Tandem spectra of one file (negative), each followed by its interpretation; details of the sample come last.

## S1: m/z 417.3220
strong	59.0138 [C2H3O2-]
weak	59.1295 155.9267 167.5445 182.7498 204.3166 219.5396 299.4322 384.9212
Best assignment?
Best ion formula, uncertain: C23H45O6-. Estimated probability 0.87. The spectrum may be mixed. Retention 5.8 min. Energy setting: 30.

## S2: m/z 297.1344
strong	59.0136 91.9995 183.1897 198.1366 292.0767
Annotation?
Composition C15H21O6-; not identified further. A better scan would help confirm this. The spectrum may be mixed. Retention 5.8 min. Energy setting: 30.

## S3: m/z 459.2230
strong	59.0139 [C2H3O2-] 141.0172 295.2636 377.2683
weak	87.0087 [C3H3O3-] 425.0603 426.0435 459.2253 [C22H35O10- precursor]
Identity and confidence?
Best ion formula, uncertain: C22H35O10-. Another ion of the same compound would help confirm this. Estimated probability 0.61. The spectrum may be mixed. Retention 5.8 min. Energy setting: 30.

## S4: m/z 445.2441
strong	59.0139 [C2H3O2-] 59.7356 87.0089 [C3H3O3-] 103.4062
weak	60.8017
What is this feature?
Best ion formula, uncertain: C22H37O9-. Estimated probability 0.75. The spectrum may be mixed. Retention 5.8 min. Energy setting: 30.

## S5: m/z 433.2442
strong	59.0138 [C2H3O2-] 87.0089 [C3H3O3-] 295.2636
weak	61.9883 73.0296 [C3H5O2-] 127.0409 [C6H7O3-]
What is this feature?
Best ion formula, uncertain: C21H37O9-. A better scan would help confirm this. Estimated probability 0.82. The spectrum may be mixed. Retention 5.8 min. Energy setting: 30.

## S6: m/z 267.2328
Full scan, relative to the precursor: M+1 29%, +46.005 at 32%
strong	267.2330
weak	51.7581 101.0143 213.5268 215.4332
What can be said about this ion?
Composition C17H31O2-; not identified further. A better scan would help confirm this. Retention 5.8 min. Energy setting: 30.

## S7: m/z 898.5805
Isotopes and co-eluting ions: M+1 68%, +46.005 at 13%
strong	281.2486 [C18H33O2-] 317.2119 [C20H29O3-]
weak	168.0430 [C4H11NO4P-] 177.0737 194.7721 224.0701 [C7H15NO5P-] 233.1557 [C15H21O2-] 261.1903 279.2340 282.2518 289.1832 [C21H23N-•] 319.2289 331.2284 [C21H31O3-] 506.3287 733.5124
Identity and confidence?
A weak lead: PC 38:5;O2, C46H82NO10P, [M+CH3COO]-. Estimated probability 0.51. Retention 5.8 min. Energy setting: 30.

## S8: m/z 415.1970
strong	59.0138 [C2H3O2-] 87.0087 [C3H3O3-]
weak	63.9203 190.1377 221.1327 [C17H17- (loss of C3H14O9)] 383.9852
Identity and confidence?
Composition C20H31O9-; not identified further. A better scan would help confirm this. Estimated probability 0.94. The spectrum may be mixed. Retention 5.8 min. Energy setting: 30.

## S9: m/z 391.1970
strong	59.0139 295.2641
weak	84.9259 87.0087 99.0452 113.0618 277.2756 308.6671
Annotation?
Best ion formula, uncertain: C18H31O9-. A better scan would help confirm this. Much of the strong signal is not assigned to this ion. The spectrum may be mixed. Retention 5.8 min. Energy setting: 30.

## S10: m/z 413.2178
strong	59.0138 [C2H3O2-]
weak	87.0090 [C3H3O3-] 148.9664 303.8056
Best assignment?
Best ion formula, uncertain: C21H33O8-. Estimated probability 0.64. The spectrum may be mixed. Retention 5.8 min. Energy setting: 30.
Candidates for C20H32O6 [M+HCOO]-, with the chance of each: Platenolide A, CCC1CC(C)C(=O)C=CC=CCC(C)OC(=O)CC(O)C(OC)C1O: 0.26; not listed: 0.74

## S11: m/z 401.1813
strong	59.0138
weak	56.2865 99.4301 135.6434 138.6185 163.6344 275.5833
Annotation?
Composition C19H29O9-; not identified further. A better scan would help confirm this. Much of the strong signal is not assigned to this ion. The spectrum may be mixed. Retention 5.8 min. Energy setting: 30.

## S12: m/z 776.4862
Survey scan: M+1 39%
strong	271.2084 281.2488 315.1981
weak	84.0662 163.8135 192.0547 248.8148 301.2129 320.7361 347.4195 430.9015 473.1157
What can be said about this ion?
Best ion formula, uncertain: C43H71NO9P-. Another ion of the same compound would help confirm this. Retention 5.8 min. Energy setting: 30.

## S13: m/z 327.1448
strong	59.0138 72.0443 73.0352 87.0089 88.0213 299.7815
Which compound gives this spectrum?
Best ion formula, uncertain: C16H23O7-. A better scan would help confirm this. The spectrum may be mixed. Retention 5.8 min. Energy setting: 30.

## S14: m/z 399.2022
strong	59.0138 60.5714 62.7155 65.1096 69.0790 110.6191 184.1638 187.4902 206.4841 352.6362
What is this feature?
Best ion formula, uncertain: C20H31O8-. Much of the strong signal is not assigned to this ion. The spectrum may be mixed. Retention 5.8 min. Energy setting: 30.

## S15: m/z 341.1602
strong	59.0138 [C2H3O2-] 83.9638 97.0657 [C6H9O-] 99.0621 259.1191 [C12H19O6- (loss of C5H6O)] 295.2662
Annotation?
Best ion formula, uncertain: C17H25O7-. A better scan would help confirm this. Estimated probability 0.88. The spectrum may be mixed. Retention 5.8 min. Energy setting: 30.

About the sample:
Organism or sample type: Caenorhabditis elegans
Mass spectrometer: Thermo Orbitrap ID-X Tribrid
Preparation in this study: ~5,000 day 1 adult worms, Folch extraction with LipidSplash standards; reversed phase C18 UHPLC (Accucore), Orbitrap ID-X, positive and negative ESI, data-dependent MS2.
Medium: NGM plates with OP50, 51 mM NaCl
Genotype: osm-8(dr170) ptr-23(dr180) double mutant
Material: whole worms (day 1 adults)
Time: day 1 adult
Method: negative mode lipidomics, C18
Title: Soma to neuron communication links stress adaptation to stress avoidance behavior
